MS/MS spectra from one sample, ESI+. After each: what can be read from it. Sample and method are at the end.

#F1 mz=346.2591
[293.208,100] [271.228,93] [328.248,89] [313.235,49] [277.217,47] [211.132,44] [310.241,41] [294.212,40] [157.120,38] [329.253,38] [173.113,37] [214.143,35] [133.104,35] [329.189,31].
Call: Best ion formula, uncertain: C18H36NO5+. Elutes at 4.6 min.

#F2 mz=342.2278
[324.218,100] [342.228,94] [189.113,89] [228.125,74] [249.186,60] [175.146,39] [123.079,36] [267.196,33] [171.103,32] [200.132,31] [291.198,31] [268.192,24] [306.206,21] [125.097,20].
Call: Ion C18H32NO5+, likely [M+H]+ of C18H31NO5; structure open. Elutes at 4.6 min.
Peak assignments: 123.079 = C8H11O+; 125.097 = C8H13O+; 171.103 = C9H15O3+; 189.113 = C9H17O4+; 249.186 = C16H25O2+; 267.196 = C16H27O3+; 268.192 = C15H26NO3+; 306.206 = C18H28NO3+; 324.218 = C18H30NO4+; 342.228 = C18H32NO5+ precursor

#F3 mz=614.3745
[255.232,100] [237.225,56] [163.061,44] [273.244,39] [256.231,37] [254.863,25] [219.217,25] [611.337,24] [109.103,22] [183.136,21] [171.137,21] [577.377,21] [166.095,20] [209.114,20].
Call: Fragments with one fitting formula: 109.103 C8H13+. Elutes at 4.6 min.

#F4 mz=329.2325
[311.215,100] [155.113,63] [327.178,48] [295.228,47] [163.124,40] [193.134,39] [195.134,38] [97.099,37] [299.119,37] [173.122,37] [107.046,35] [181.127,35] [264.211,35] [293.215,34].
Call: Best ion formula, uncertain: C18H33O5+. This scan alone may not settle the call. Much of the strong signal is not assigned to this ion. Elutes at 4.6 min.

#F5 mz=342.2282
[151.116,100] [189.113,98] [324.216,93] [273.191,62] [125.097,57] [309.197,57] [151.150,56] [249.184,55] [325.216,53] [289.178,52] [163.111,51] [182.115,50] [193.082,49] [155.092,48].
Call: Best ion formula, uncertain: C18H32NO5+. Much of the strong signal is not assigned to this ion. Elutes at 4.7 min.

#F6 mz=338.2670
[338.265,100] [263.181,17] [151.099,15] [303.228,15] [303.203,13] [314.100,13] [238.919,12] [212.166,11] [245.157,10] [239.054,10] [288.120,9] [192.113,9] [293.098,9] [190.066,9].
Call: Best ion formula, uncertain: C18H37NNaO3+. This ion alone may not settle the call. Elutes at 5.0 min.

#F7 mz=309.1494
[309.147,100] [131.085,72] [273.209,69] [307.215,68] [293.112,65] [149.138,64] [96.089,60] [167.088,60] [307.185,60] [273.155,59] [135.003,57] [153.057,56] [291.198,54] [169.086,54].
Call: Best ion formula, uncertain: C20H21O3+. This scan alone may not settle the call. Much of the strong signal is not assigned to this ion. Elutes at 5.0 min.

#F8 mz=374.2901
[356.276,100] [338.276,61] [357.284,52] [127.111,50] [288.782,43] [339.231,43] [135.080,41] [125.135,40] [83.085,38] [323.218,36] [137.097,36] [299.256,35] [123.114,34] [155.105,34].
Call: Best ion formula, uncertain: C20H40NO5+. Much of the strong signal is not assigned to this ion. Elutes at 5.0 min.

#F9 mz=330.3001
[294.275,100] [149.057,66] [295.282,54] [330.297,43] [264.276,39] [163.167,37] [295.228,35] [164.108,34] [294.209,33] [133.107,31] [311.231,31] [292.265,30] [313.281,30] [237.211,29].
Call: Best ion formula, uncertain: C19H40NO3+. This scan alone may not settle the call. Much of the strong signal is not assigned to this ion. Elutes at 5.2 min.

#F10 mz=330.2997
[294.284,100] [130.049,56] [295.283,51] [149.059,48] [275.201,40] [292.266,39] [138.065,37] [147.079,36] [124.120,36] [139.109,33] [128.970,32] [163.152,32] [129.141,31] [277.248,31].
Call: Unknown. Elutes at 5.2 min.

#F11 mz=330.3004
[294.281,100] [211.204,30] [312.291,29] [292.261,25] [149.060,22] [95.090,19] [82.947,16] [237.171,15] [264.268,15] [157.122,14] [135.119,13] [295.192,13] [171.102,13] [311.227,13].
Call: Best ion formula, uncertain: C19H40NO3+. Much of the strong signal is not assigned to this ion. Elutes at 5.3 min.

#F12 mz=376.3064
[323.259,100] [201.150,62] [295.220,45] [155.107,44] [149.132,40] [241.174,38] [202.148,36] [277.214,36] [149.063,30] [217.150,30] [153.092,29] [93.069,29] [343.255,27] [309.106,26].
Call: Best ion formula, uncertain: C20H42NO5+. This scan alone may not settle the call. Much of the strong signal is not assigned to this ion. Elutes at 5.3 min.

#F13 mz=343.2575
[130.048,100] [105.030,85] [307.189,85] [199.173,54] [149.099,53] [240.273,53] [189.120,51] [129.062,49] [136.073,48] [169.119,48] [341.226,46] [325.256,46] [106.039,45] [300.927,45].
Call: Best ion formula, uncertain: C18H35N2O4+. This scan alone may not settle the call. Much of the strong signal is not assigned to this ion. Elutes at 5.4 min.

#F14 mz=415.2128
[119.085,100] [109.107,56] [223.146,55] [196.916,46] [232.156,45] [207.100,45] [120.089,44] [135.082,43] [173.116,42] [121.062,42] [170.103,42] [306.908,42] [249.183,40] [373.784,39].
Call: Best ion formula, uncertain: C24H31O6+. This scan alone may not settle the call. Much of the strong signal is not assigned to this ion. Elutes at 5.4 min.

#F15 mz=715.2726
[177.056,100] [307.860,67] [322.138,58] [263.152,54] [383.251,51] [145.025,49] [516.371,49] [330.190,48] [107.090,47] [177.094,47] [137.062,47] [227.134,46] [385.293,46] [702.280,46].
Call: Best ion formula, uncertain: C40H43O12+. This scan alone may not settle the call. Much of the strong signal is not assigned to this ion. Elutes at 5.4 min.

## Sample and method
Organism or sample type: Homo sapiens
Acquired on: maXis
Time: week 8
Treatment: personal products resumed
Material: skin swab, Face
Clinical group: healthy
Method: C18 positive ESI, maXis Q-TOF
Study: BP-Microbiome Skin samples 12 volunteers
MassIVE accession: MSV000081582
